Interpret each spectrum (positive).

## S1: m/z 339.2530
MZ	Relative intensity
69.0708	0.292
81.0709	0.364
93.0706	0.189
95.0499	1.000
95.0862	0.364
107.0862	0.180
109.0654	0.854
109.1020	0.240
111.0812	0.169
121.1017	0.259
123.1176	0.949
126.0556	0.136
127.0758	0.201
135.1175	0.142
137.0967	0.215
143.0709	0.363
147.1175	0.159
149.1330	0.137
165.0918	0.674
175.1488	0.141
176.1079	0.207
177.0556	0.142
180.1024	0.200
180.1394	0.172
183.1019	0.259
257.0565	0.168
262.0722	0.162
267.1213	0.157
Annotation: By mass alone: 149.1330 C11H17+, 147.1175 C11H15+, 143.0709 C7H11O3+, 137.0967 C9H13O+, 135.1175 C10H15+, 127.0758 C7H11O2+, 126.0556 C6H8NO2+, 123.1176 C9H15+, 121.1017 C9H13+, 111.0812 C7H11O+, 109.1020 C8H13+, 109.0654 C7H9O+, 107.0862 C8H11+, 95.0862 C7H11+, 95.0499 C6H7O+, 93.0706 C7H9+, 69.0708 C5H9+. Retention 11.1 min.

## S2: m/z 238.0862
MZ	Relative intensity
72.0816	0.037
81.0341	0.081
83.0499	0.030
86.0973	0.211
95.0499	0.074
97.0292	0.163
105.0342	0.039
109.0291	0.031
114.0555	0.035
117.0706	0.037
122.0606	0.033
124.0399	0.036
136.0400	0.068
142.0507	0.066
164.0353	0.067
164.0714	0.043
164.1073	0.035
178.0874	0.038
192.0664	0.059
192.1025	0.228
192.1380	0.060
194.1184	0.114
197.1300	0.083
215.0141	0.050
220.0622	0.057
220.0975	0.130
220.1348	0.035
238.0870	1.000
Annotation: Best ion formula, uncertain: C15H12NO2+. May be an in-source fragment. Retention 11.1 min.

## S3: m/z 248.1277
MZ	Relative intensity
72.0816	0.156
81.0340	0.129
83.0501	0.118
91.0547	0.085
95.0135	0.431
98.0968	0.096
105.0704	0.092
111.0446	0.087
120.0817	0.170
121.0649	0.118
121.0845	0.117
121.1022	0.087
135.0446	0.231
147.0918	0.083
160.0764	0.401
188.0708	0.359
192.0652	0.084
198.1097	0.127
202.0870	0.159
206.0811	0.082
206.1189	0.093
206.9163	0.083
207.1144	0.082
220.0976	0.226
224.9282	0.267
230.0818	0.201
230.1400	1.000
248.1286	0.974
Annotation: Mass differences fit C2H4 to 220.0976, C2H6O to 202.0870. By mass alone: 121.1022 C9H13+, 120.0817 C8H10N+, 111.0446 C6H7O2+, 105.0704 C8H9+, 98.0968 C6H12N+, 95.0135 C5H3O2+, 91.0547 C7H7+, 83.0501 C5H7O+, 81.0340 C5H5O+, 72.0816 C4H10N+. Retention 11.1 min.

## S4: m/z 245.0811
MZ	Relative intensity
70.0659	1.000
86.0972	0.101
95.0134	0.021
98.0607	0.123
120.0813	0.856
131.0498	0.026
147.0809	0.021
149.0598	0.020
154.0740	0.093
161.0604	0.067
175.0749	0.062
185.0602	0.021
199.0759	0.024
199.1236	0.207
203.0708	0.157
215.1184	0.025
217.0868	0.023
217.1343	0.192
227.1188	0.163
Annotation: Mass differences fit C2H2O to 203.0708. By mass alone: 98.0607 C5H8NO+, 86.0972 C5H12N+, 70.0659 C4H8N+. Retention 11.1 min.

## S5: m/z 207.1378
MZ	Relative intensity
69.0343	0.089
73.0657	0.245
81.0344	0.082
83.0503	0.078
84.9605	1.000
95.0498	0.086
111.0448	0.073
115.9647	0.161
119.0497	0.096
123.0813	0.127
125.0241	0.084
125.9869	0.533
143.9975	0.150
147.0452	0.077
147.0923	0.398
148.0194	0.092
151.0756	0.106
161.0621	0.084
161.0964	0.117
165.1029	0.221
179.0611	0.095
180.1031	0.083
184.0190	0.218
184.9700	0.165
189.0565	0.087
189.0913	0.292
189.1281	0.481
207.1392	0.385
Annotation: Best ion formula, uncertain: C13H19O2+. Some main peaks are unassigned, so the spectrum may be mixed. Retention 11.1 min.

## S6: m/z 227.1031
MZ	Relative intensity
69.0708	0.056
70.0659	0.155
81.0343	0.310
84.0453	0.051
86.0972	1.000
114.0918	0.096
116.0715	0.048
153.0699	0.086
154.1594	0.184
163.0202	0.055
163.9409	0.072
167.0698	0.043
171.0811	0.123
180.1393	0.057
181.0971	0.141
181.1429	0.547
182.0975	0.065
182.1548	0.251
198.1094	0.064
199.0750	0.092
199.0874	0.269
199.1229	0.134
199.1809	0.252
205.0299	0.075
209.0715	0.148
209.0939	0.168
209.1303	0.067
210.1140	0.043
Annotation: Mass differences fit H2O to 209.0939. By mass alone: 114.0918 C6H12NO+, 86.0972 C5H12N+, 84.0453 C4H6NO+, 81.0343 C5H5O+, 70.0659 C4H8N+, 69.0708 C5H9+. Retention 11.1 min.

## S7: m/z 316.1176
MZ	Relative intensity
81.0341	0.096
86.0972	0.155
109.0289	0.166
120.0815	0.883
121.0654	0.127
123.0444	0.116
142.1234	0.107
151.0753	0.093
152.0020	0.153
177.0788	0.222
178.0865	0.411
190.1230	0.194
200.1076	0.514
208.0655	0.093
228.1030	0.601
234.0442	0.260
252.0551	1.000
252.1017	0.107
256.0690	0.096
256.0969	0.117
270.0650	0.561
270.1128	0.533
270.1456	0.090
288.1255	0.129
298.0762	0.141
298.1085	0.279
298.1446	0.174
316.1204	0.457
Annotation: Best ion formula, uncertain: C17H18NO5+. (p = 0.63). Retention 11.1 min.
Peak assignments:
316.1204 precursor
298.1085 C17H16NO4+ (H2O lost)
288.1255 C16H18NO4+ (CO lost)
270.1128 C16H16NO3+ (CH2O2 lost)
228.1030 C14H14NO2+ (C3H4O3 lost)
200.1076 C13H14NO+
178.0865 C10H12NO2+
177.0788 C10H11NO2+•
151.0753 C9H11O2+
123.0444 C7H7O2+
121.0654 C8H9O+
120.0815 C8H10N+
109.0289 C6H5O2+
86.0972 C5H12N+
81.0341 C5H5O+

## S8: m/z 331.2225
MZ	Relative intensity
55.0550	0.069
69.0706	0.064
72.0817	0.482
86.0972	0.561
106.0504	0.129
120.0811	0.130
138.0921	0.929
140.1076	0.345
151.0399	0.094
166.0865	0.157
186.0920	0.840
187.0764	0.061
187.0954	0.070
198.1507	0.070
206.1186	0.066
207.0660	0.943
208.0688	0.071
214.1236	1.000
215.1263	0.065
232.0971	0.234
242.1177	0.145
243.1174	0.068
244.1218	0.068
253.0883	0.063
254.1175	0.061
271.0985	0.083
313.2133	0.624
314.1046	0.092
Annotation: Best ion formula, uncertain: C16H31N2O5+. (p = 0.54). Retention 11.1 min.
Peak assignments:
313.2133 C16H29N2O4+ (H2O lost)
214.1236 C14H16NO+
198.1507 C11H20NO2+
166.0865 C9H12NO2+
151.0399 C8H7O3+
140.1076 C8H14NO+
138.0921 C8H12NO+
120.0811 C8H10N+
106.0504 C3H8NO3+
86.0972 C5H12N+
72.0817 C4H10N+
69.0706 C5H9+
55.0550 C4H7+

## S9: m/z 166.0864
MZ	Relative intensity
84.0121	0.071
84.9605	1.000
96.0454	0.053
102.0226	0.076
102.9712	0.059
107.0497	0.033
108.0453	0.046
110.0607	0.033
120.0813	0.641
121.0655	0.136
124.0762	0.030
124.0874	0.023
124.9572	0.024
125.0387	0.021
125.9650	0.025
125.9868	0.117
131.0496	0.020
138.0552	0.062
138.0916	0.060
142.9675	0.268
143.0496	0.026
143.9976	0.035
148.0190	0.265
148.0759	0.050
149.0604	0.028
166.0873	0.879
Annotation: Ion formula C9H12NO2+; adduct and structure open. Retention 11.1 min.

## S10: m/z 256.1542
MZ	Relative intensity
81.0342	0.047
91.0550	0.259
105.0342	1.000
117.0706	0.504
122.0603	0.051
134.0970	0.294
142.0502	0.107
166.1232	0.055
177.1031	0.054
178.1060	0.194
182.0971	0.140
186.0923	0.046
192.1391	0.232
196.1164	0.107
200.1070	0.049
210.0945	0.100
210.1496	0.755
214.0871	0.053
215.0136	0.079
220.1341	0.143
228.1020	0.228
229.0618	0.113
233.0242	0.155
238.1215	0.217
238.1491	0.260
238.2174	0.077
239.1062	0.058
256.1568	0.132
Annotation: Ion C13H22NO4+, likely [M+H]+ of C13H21NO4; structure open. (p = 0.85). Retention 11.1 min.
Peak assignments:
256.1568 precursor
238.1215 C13H18O4+•
220.1341 C13H18NO2+ (2 H2O lost)
210.1496 C12H20NO2+ (CH2O2 lost)
192.1391 C12H18NO+ (CH2O2 + H2O lost)
186.0923 C12H12NO+ (CH10O3 lost)
166.1232 C10H16NO+ (C3H6O3 lost)
142.0502 C6H8NO3+
134.0970 C9H12N+
122.0603 C7H8NO+
117.0706 C9H9+
105.0342 C7H5O+
91.0550 C7H7+
81.0342 C5H5O+

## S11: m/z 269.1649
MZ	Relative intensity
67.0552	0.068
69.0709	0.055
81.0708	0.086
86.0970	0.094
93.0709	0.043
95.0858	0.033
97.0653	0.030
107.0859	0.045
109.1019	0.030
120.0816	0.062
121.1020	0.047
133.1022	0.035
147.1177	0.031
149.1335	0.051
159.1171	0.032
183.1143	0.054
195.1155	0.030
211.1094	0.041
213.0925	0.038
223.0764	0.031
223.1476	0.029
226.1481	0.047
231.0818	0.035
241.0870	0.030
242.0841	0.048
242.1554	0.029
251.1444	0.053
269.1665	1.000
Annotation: Best ion formula, uncertain: C17H21N2O+. (p = 0.72). Retention 11.1 min.
Peak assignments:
269.1665 precursor
242.1554 C16H20NO+ (HCN lost)
226.1481 C15H18N2+•
159.1171 C12H15+
149.1335 C11H17+
147.1177 C11H15+
133.1022 C10H13+
121.1020 C9H13+
120.0816 C8H10N+
109.1019 C8H13+
107.0859 C8H11+
97.0653 C6H9O+
95.0858 C7H11+
93.0709 C7H9+
86.0970 C5H12N+
81.0708 C6H9+
69.0709 C5H9+
67.0552 C5H7+

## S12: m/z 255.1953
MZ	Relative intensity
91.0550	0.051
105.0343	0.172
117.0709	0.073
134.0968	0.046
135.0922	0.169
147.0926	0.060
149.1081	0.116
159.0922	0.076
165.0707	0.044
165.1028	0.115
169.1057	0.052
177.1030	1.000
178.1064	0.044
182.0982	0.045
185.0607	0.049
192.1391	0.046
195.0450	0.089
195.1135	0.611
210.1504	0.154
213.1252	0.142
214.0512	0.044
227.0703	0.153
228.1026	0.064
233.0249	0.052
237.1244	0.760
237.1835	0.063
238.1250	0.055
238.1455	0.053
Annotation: Ion formula C15H27O3+; adduct and structure open. This ion alone may not settle the call. Some main peaks are unassigned, so the spectrum may be mixed. Retention 11.1 min.

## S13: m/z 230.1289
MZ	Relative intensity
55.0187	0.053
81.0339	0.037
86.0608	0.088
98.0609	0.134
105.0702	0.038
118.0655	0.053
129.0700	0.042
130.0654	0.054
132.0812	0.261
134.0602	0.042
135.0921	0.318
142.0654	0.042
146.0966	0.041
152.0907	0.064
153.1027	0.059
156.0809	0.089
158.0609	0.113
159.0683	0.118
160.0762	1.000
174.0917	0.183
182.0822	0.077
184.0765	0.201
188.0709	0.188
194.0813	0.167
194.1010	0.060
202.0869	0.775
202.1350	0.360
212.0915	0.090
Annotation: Mass differences fit CO to 202.1350. By mass alone: 156.0809 C11H10N+, 153.1027 C8H13N2O+, 135.0921 C8H11N2+, 132.0812 C9H10N+, 130.0654 C9H8N+, 118.0655 C8H8N+, 98.0609 C5H8NO+, 86.0608 C4H8NO+, 55.0187 C3H3O+. Retention 11.1 min.

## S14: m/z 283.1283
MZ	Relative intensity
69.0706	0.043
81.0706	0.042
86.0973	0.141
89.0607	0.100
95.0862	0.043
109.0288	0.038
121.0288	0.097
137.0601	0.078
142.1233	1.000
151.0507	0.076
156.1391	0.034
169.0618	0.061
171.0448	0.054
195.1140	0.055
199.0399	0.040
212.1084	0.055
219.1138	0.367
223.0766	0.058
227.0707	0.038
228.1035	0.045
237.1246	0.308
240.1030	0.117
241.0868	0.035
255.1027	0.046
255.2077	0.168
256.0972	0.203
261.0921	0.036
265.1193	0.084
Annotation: Candidate ion formulas, none certain: C13H19N2O5+ (score 0.88, explains 70%). Top candidate: [M+H]+ of C13H18N2O5. Assuming C13H19N2O5+: main product ions: 265.1193 C13H17N2O4+, 237.1246 C12H17N2O3+, 219.1138 C12H15N2O2+, 195.1140 C10H15N2O2+, 171.0448 C11H7O2+, 169.0618 C7H9N2O3+, 151.0507 C7H7N2O2+, 142.1233 C8H16NO+, 137.0601 C8H9O2+, 121.0288 C7H5O2+, 95.0862 C7H11+, 89.0607 C4H9O2+, 86.0973 C5H12N+, 81.0706 C6H9+, 69.0706 C5H9+. Mass differences fit CH2O2 to 237.1246, CH2O2 + H2O to 219.1138. Retention 11.1 min.

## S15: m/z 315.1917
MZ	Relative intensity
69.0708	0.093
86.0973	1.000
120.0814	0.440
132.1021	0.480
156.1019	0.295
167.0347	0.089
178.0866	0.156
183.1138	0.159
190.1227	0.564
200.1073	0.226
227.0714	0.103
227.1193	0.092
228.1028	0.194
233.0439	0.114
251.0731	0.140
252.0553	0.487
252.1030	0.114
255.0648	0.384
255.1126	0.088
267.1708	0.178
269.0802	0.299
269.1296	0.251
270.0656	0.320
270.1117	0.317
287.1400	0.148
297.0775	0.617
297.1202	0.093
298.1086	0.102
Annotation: Best ion formula, uncertain: C15H27N2O5+. Retention 11.1 min.

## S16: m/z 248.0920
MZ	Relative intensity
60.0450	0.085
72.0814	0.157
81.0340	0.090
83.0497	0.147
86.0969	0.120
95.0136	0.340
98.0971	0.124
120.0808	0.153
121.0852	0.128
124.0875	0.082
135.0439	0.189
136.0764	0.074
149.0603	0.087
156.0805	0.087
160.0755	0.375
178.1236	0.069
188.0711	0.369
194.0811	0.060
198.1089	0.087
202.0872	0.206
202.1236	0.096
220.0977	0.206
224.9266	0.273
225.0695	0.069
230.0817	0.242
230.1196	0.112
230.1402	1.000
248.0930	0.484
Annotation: Best ion formula, uncertain: C13H14NO4+. (p = 0.80). Retention 11.1 min.
Peak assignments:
248.0930 precursor
230.0817 C13H12NO3+ (H2O lost)
220.0977 C12H14NO3+ (CO lost)
202.0872 C12H12NO2+ (CH2O2 lost)
194.0811 C10H12NO3+ (C3H2O lost)
188.0711 C11H10NO2+ (C2H4O2 lost)
160.0755 C10H10NO+ (C3H4O3 lost)
149.0603 C9H9O2+ (C4H5NO2 lost)
136.0764 C8H10NO+
135.0439 C8H7O2+
120.0808 C8H10N+
95.0136 C5H3O2+
83.0497 C5H7O+
81.0340 C5H5O+
60.0450 C2H6NO+

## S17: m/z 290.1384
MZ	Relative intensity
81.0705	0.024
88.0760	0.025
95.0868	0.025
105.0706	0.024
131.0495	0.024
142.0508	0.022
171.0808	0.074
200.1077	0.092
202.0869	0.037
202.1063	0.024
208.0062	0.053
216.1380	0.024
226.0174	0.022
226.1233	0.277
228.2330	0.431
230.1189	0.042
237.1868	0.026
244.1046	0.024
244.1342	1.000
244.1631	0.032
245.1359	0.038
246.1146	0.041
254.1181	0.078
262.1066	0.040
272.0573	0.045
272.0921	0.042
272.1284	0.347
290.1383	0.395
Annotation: Ion C16H20NO4+, likely [M+H]+ of C16H19NO4; structure open. (p = 0.72). Retention 11.1 min.
Peak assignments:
290.1383 precursor
272.1284 C16H18NO3+ (H2O lost)
254.1181 C16H16NO2+ (2 H2O lost)
246.1146 C14H16NO3+ (C2H4O lost)
244.1342 C15H18NO2+ (CH2O2 lost)
230.1189 C14H16NO2+ (C2H4O2 lost)
226.1233 C15H16NO+ (CH2O2 + H2O lost)
200.1077 C13H14NO+ (C3H6O3 lost)
171.0808 C12H11O+

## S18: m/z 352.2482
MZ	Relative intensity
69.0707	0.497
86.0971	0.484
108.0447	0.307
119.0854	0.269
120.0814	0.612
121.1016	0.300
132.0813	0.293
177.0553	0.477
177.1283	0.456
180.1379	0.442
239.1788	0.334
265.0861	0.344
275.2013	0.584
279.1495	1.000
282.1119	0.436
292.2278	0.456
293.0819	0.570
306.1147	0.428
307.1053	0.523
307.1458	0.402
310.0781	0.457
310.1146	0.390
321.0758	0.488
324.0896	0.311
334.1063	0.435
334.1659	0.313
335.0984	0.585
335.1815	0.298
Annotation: Best ion formula, uncertain: C20H34NO4+. Retention 11.1 min.

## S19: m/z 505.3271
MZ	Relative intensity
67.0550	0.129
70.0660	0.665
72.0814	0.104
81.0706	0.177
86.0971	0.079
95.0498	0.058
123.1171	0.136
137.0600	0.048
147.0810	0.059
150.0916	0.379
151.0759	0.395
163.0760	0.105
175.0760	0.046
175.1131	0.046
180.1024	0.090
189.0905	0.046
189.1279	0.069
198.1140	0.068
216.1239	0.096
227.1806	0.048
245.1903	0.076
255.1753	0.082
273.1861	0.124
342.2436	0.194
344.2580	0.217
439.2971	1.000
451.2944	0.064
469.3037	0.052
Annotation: Best ion formula, uncertain: C28H45N2O6+. This ion alone may not settle the call. (p = 0.87). Retention 11.1 min.
Peak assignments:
439.2971 C27H39N2O3+ (CH6O3 lost)
342.2436 C22H32NO2+
273.1861 C18H25O2+
255.1753 C18H23O+
245.1903 C17H25O+
227.1806 C17H23+
216.1239 C10H18NO4+
198.1140 C10H16NO3+
189.1279 C13H17O+
180.1024 C10H14NO2+
175.1131 C12H15O+
175.0760 C11H11O2+
163.0760 C10H11O2+
151.0759 C9H11O2+
150.0916 C9H12NO+
147.0810 C10H11O+
137.0600 C8H9O2+
123.1171 C9H15+
95.0498 C6H7O+
86.0971 C5H12N+
81.0706 C6H9+
72.0814 C4H10N+
70.0660 C4H8N+
67.0550 C5H7+

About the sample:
Source given for the study: cereal vinegar sediment (food)
Instrument: Q Exactive HF-X
Extract: 80% methanol
Material: cereal vinegar sediment
Method: positive mode, HSS T3, Q Exactive HF-X
Dataset: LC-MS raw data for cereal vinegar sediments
